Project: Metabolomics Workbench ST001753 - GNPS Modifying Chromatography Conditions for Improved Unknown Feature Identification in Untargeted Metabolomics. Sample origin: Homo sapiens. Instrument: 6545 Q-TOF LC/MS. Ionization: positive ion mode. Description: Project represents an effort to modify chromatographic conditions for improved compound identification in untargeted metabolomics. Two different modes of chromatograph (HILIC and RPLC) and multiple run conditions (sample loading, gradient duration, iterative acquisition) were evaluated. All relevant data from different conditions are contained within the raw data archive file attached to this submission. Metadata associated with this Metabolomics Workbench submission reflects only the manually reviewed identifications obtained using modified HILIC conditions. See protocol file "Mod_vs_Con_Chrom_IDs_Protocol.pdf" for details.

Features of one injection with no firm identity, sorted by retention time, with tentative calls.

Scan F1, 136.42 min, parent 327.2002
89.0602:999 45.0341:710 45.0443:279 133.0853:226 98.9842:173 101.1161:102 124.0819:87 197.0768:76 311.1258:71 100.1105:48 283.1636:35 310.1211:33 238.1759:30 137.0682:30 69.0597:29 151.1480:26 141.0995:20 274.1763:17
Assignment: Tentatively heptaethylene glycol, OCCOCCOCCOCCOCCOCCOCCO (C14H30O8, [M+H]+). This spectrum alone may not be enough to confirm it.
Chance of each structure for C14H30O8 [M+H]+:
  0.52 heptaethylene glycol, OCCOCCOCCOCCOCCOCCOCCO
  0.48 none of these
Peak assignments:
  45.0341 C2H5O+
  89.0602 C4H9O2+
  133.0853 C6H13O3+ loss of C8H18O5

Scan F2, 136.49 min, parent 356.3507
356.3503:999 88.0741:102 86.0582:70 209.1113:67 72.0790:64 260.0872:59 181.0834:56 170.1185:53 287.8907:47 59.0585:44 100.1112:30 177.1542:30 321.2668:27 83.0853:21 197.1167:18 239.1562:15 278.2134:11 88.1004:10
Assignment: Fragments with one fitting formula: 100.1112 C6H14N+, 83.0853 C6H11+.

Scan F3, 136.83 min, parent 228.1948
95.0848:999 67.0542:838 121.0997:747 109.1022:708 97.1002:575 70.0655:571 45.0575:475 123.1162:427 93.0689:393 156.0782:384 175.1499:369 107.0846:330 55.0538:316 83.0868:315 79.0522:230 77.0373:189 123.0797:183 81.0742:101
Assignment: Likely formula C13H25NO2 ([M+H]+, ion C13H26NO2+).
Peak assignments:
  55.0538 C4H7+ loss of C9H19NO2
  67.0542 C5H7+ loss of C8H19NO2
  70.0655 C4H8N+ loss of C9H18O2
  93.0689 C7H9+ loss of C6H17NO2
  95.0848 C7H11+ loss of C6H15NO2
  97.1002 C7H13+ loss of C6H13NO2
  107.0846 C8H11+ loss of C5H15NO2
  123.0797 C8H11O+ loss of C5H15NO
  123.1162 C9H15+ loss of C4H11NO2

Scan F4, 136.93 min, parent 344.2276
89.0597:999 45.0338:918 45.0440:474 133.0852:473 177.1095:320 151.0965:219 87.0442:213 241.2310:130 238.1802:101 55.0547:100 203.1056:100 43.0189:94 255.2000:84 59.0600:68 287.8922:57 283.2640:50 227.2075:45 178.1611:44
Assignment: Fragments with one fitting formula: 89.0597 C4H9O2+, 87.0442 C4H7O2+, 59.0600 C2H7N2+, 55.0547 C4H7+, 45.0338 C2H5O+. Commonly read as 89.0597 (polyethylene glycol unit), though other structures fit. Formula candidates: C15H30N5O4+ (73% of fragment height).

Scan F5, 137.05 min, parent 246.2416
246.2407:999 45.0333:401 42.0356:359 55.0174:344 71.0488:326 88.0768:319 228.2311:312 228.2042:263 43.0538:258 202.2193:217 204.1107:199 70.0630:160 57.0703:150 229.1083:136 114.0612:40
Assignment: Composition C14H32NO2+; not identified further.
Chance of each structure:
  0.30 Myristic acid, CCCCCCCCCCCCCC(=O)O as [M+NH4]+
  0.04 2-[decyl(2-hydroxyethyl)amino]ethanol, CCCCCCCCCCN(CCO)CCO as [M+H]+
  0.66 none of these
Peak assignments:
  43.0538 C3H7+
  45.0333 C2H5O+
  55.0174 C3H3O+ loss of C11H29NO
  57.0703 C4H9+ loss of C10H23NO2
  71.0488 C4H7O+ loss of C10H25NO
  228.2311 C14H30NO+ loss of H2O
  246.2407 precursor

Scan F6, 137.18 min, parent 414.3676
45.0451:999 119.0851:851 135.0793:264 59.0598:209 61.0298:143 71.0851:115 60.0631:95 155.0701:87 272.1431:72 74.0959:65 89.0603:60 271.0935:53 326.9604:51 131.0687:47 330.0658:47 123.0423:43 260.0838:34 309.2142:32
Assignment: Fragments with one fitting formula: 119.0851 C9H11+, 89.0603 C4H9O2+, 74.0959 C4H12N+, 71.0851 C5H11+, 59.0598 C2H7N2+. Formula candidates: C23H48N3O3+ (68% of fragment height).

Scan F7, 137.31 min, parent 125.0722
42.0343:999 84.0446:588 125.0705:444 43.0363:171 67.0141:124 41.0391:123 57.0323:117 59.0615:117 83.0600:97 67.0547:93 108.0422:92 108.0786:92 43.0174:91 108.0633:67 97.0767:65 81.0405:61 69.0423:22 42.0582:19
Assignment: Fragments with one fitting formula: 97.0767 C5H9N2+, 84.0446 C4H6NO+, 83.0600 C4H7N2+, 67.0547 C5H7+, 43.0174 C2H3O+, 42.0343 C2H4N+, 41.0391 C3H5+. Commonly read as 84.0446 (glutamate or glutamine fragment), though other structures fit.

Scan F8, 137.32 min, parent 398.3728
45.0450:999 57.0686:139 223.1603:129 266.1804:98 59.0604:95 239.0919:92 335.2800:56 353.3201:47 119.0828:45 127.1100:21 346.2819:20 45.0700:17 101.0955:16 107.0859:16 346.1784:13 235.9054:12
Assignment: Fragments with one fitting formula: 59.0604 C2H7N2+. Formula candidates: C23H48N3O2+ (43% of fragment height).
